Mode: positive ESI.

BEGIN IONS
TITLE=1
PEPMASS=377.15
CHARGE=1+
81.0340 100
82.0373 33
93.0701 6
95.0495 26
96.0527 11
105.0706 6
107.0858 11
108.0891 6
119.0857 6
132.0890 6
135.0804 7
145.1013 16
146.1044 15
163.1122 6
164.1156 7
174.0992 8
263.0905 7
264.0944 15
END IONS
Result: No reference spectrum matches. Formula: undetermined. Low-mass fragments fit 163.1122 C11H15O+, 145.1013 C11H13+, 135.0804 C9H11O+, 119.0857 C9H11+, 107.0858 C8H11+, 105.0706 C8H9+, 95.0495 C6H7O+, 93.0701 C7H9+, 81.0340 C5H5O+. Observed at 180 s.

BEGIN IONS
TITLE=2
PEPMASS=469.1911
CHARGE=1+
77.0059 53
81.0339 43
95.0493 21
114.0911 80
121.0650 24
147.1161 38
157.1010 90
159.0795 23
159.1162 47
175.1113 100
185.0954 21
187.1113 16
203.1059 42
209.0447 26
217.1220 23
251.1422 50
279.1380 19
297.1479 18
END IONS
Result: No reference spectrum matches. Formula: undetermined. Low-mass fragments fit 157.1010 C12H13+, 121.0650 C8H9O+, 114.0911 C6H12NO+, 95.0493 C6H7O+, 81.0339 C5H5O+. Observed at 184 s.

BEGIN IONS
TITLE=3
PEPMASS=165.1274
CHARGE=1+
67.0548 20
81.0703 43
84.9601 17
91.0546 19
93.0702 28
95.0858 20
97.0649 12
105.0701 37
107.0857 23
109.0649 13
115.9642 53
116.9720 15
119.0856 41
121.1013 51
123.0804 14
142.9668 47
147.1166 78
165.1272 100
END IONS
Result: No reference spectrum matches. Formula: undetermined. Low-mass fragments fit 147.1166 C11H15+, 123.0804 C8H11O+, 119.0856 C9H11+, 109.0649 C7H9O+, 107.0857 C8H11+, 105.0701 C8H9+, 97.0649 C6H9O+, 95.0858 C7H11+, 93.0702 C7H9+, 91.0546 C7H7+, 81.0703 C6H9+, 67.0548 C5H7+. Observed at 191 s.

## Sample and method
Species: Euphorbiaceae
Acquired on: Q-Exactive Plus
Preparation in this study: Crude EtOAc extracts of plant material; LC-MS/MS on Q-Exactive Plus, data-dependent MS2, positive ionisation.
Method: Q-Exactive Plus, ddMS2, positive mode
Material: plant crude extract
Setting: New Caledonia
Extract: ethyl acetate
Data set: New Caledonian Euphorbiaceae part2
